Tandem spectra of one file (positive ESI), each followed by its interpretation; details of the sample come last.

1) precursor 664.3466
    picco 122.060: 11 (C7H8NO+)
    picco 140.070: 18 (C7H10NO2+)
    picco 152.071: 17 (C8H10NO2+)
    picco 170.081: 16 (C8H12NO3+)
    picco 188.092: 51 (C8H14NO4+)
    picco 206.102: 15 (C8H16NO5+)
    picco 220.037: 10 (C7H11NO5P+)
    picco 276.063: 6 (C10H15NO6P+)
    picco 294.071: 16
    picco 361.274: 100 (C23H37O3+)
    picco 362.277: 23
    picco 562.295: 23 (C30H45NO7P+)
    picco 563.292: 8
    picco 580.305: 57 (C30H47NO8P+)
    picco 581.307: 28
    picco 610.307: 7
    picco 622.030: 16
    picco 628.332: 6
Identity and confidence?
Ion C31H55NO12P+, likely [M+H]+ of C31H54NO12P; structure open. (p = 0.81). Eluted at 6.7 min.
Structure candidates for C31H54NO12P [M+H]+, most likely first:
- 13% CCCCCC=CCC=CCC=CCC=CCCCC(=O)OC(CO)COP(=O)(O)OCCNCC1(O)OCC(O)C(O)C1O (in silico)
- 6% CCCCCC=CCC=CCC=CCC=CCCCC(=O)OCC(O)COP(=O)(O)OCCNCC1(O)OCC(O)C(O)C1O (in silico)
- 81% none of these

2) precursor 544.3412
    picco 104.109: 23
    picco 133.086: 11
    picco 146.980: 10
    picco 184.074: 100 (C5H15NO4P+)
    picco 185.074: 7
    picco 199.169: 33 (C12H23O2+)
    picco 227.201: 22 (C14H27O2+)
    picco 228.206: 10
    picco 483.249: 46
    picco 484.247: 9
    picco 485.211: 20
    picco 485.282: 7
    picco 542.321: 16
Annotation?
A weak lead: LPC 20:4, C28H50NO7P, [M+H]+. (p = 0.69). Eluted at 6.8 min.

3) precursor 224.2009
    picco 69.072: 8
    picco 81.034: 25 (C5H5O+)
    picco 81.072: 11
    picco 84.044: 9 (C4H6NO+)
    picco 95.050: 23 (C6H7O+)
    picco 98.061: 13 (C5H8NO+)
    picco 100.112: 10 (C6H14N+)
    picco 105.070: 7 (C8H9+)
    picco 109.101: 20 (C8H13+)
    picco 112.075: 7 (C6H10NO+)
    picco 123.116: 9
    picco 126.089: 7
    picco 133.101: 8
    picco 151.111: 18 (C10H15O+)
    picco 152.107: 8 (C9H14NO+)
    picco 154.123: 9 (C9H16NO+)
    picco 168.139: 61 (C10H18NO+)
    picco 224.201: 100 (C14H26NO+ precursor)
Best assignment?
Likely the lipid FA 10:2 amide of isobutylamine (C14H25NO, [M+H]+). (p = 0.76). Eluted at 6.8 min.

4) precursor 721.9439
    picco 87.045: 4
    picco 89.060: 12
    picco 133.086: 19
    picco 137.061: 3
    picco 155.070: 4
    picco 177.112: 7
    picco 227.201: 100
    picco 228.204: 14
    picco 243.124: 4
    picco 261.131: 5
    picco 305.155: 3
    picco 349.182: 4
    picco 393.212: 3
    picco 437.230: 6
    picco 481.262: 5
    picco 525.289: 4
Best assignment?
Small ions: 89.060 C4H9O2+. Eluted at 6.9 min.

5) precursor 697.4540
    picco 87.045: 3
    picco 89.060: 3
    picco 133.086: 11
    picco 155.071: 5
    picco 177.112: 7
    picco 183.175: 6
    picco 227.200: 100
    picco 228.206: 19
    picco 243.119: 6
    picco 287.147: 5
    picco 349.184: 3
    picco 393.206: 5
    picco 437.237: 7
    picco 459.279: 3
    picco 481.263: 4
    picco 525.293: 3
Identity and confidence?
Small ions: 155.071 C8H11O3+. Eluted at 6.9 min.

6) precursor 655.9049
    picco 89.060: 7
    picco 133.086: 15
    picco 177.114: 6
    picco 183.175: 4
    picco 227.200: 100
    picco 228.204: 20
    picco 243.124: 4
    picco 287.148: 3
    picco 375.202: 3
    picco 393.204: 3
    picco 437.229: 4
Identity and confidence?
Small ions: 89.060 C4H9O2+. Eluted at 6.9 min.

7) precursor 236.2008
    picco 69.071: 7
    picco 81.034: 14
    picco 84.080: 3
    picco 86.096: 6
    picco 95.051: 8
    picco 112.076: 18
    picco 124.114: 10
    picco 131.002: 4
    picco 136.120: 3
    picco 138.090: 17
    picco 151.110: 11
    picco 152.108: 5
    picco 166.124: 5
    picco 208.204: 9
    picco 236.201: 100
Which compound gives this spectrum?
Best ion formula, uncertain: C15H26NO+. This spectrum alone may not be enough to confirm it. Eluted at 7.1 min.

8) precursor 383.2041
    picco 150.997: 1
    picco 158.090: 1
    picco 181.084: 1 (C8H14NaO3+)
    picco 186.125: 1
    picco 207.064: 1
    picco 225.072: 1
    picco 267.123: 8
    picco 271.074: 1
    picco 281.136: 7 (C13H22NaO5+)
    picco 282.139: 1
    picco 283.150: 1
    picco 326.271: 1
    picco 327.141: 18 (C14H24NaO7+)
    picco 328.144: 3
    picco 383.204: 100 (C18H32NaO7+ precursor)
Annotation?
[M+Na]+ of C18H32O7, probably Tributyl citrate, CCCCOC(=O)CC(O)(CC(=O)OCCCC)C(=O)OCCCC. Class: Carboxylic acids and derivatives. Another ion of the same compound would help confirm this. (p = 0.75). Eluted at 7.5 min.

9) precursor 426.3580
    picco 83.085: 3 (C6H11+)
    picco 85.029: 69 (C4H5O2+)
    picco 109.105: 3
    picco 135.117: 3 (C10H15+)
    picco 144.101: 16 (C7H14NO2+)
    picco 163.151: 3
    picco 265.245: 4
    picco 269.176: 3 (C15H25O4+)
    picco 367.286: 9 (C22H39O4+)
    picco 368.288: 4
    picco 426.357: 100 (C25H48NO4+ precursor)
Which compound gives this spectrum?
Ion formula C25H48NO4+; adduct and structure open. Class: Fatty Acyls. A better scan would help confirm this. (p = 0.98). Eluted at 7.6 min.

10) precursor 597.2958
    picco 112.076: 5 (C6H10NO+)
    picco 135.042: 8
    picco 161.060: 7 (C10H9O2+)
    picco 166.086: 100 (C9H12NO2+)
    picco 167.090: 9
    picco 168.101: 4
    picco 227.075: 3
    picco 251.176: 78 (C14H23N2O2+)
    picco 252.177: 10
    picco 255.232: 4
    picco 286.141: 5
    picco 345.111: 3
    picco 385.104: 5
    picco 399.128: 4
    picco 484.218: 3
    picco 512.205: 9 (C31H30NO6+)
    picco 595.382: 39
    picco 597.297: 7 (C36H41N2O6+ precursor)
Best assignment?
Ion C36H41N2O6+, likely [M+H]+ of C36H40N2O6; structure open. Class: Benzodioxoles. (p = 0.87). Eluted at 7.6 min.
Structure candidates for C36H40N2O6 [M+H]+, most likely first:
- 30% O=C(C1C(C=CC=Cc2ccc3c(c2)OCO3)C(C=Cc2ccc3c(c2)OCO3)C1C(=O)N1CCCCC1)N1CCCCC1
- 70% none of these

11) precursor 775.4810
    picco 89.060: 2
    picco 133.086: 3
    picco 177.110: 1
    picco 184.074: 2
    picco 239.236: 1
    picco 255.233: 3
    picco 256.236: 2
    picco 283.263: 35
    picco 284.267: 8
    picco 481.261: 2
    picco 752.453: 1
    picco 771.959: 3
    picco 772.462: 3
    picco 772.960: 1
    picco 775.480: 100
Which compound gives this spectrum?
Small ions: 89.060 C4H9O2+. Eluted at 8.1 min.

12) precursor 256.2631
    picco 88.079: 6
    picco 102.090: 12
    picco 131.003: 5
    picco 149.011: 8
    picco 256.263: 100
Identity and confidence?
Best ion formula, uncertain: C16H34NO+. Eluted at 8.3 min.

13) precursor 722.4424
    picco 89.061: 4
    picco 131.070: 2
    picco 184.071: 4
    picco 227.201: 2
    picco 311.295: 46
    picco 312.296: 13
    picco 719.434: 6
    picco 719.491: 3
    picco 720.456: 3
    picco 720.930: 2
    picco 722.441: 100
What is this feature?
Formula candidates: C46H60NO6+ (40% of fragment height). Eluted at 8.8 min.

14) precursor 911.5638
    picco 133.086: 10
    picco 155.145: 2
    picco 177.114: 3
    picco 199.136: 3
    picco 199.169: 56 (C12H23O2+)
    picco 200.171: 6
    picco 227.201: 48 (C14H27O2+)
    picco 228.200: 8
    picco 265.162: 2
    picco 309.279: 5 (C20H37O2+)
    picco 393.211: 2
    picco 663.429: 3
    picco 908.209: 4
    picco 908.516: 3
    picco 909.069: 6
    picco 909.567: 8
    picco 910.048: 4
    picco 911.553: 100 (C47H85NaO13P+ precursor)
Annotation?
A weak lead: PI 38:3, C47H85O13P, [M+Na]+. Another ion of the same compound would help confirm this. (p = 0.52). Eluted at 8.9 min.

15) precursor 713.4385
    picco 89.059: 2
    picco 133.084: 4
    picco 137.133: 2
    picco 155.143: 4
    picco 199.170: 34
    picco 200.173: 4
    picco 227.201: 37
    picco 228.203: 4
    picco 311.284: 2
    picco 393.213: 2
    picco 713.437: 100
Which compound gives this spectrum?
Small ions: 155.143 C10H19O+, 89.059 C4H9O2+. Eluted at 9.1 min.

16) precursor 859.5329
    picco 133.085: 4
    picco 199.169: 2
    picco 227.200: 73 (C14H27O2+)
    picco 228.203: 13
    picco 255.232: 2
    picco 859.531: 100 (C45H80O13P+ precursor)
What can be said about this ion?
A weak lead: PI 36:4, C45H79O13P, [M+H]+. A better scan would help confirm this. (p = 0.52). Eluted at 9.4 min.

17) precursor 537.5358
    picco 281.296: 17 (C18H37N2+)
    picco 282.279: 100 (C18H36NO+)
    picco 283.283: 20
    picco 299.306: 20 (C18H39N2O+)
    picco 300.308: 3
    picco 537.533: 4 (C34H69N2O2+ precursor)
Which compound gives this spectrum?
Tentatively N-[2-(hexadecanoylamino)ethyl]hexadecanamide, CCCCCCCCCCCCCCCC(=O)NCCNC(=O)CCCCCCCCCCCCCCC or a related isomer (C34H68N2O2, [M+H]+). Class: Fatty Acyls. (p = 0.68). Eluted at 12.0 min.
Structure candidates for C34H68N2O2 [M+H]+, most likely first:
- 68% N-[2-(hexadecanoylamino)ethyl]hexadecanamide, CCCCCCCCCCCCCCCC(=O)NCCNC(=O)CCCCCCCCCCCCCCC
- 32% none of these

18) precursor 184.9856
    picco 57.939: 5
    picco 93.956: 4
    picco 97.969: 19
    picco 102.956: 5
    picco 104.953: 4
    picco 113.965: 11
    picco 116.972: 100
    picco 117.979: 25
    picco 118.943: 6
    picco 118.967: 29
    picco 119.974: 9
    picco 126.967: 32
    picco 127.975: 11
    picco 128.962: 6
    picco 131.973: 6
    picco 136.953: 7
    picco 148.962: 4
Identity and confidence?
Reads as inorganic or metal-containing ion. (p = 0.80). Eluted at 13.2 min.

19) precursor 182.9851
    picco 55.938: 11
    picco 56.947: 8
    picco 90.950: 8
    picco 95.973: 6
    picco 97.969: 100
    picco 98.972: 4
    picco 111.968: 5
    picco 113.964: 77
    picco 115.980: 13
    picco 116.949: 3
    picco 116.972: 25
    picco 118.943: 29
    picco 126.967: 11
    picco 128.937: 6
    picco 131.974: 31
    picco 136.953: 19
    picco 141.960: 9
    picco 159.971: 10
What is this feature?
Reads as inorganic or metal-containing ion. (p = 0.80). Eluted at 13.4 min.

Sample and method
Source given for the study: food metagenome
MS platform: maXis
This injection: food type: Beef_sliced_prepackaged_or_deli_luncheon_meat; method: C18 RP-UHPLC, positive mode, Bruker maXis Impact; extract: ethanol; setting: food; material: roast beef
Data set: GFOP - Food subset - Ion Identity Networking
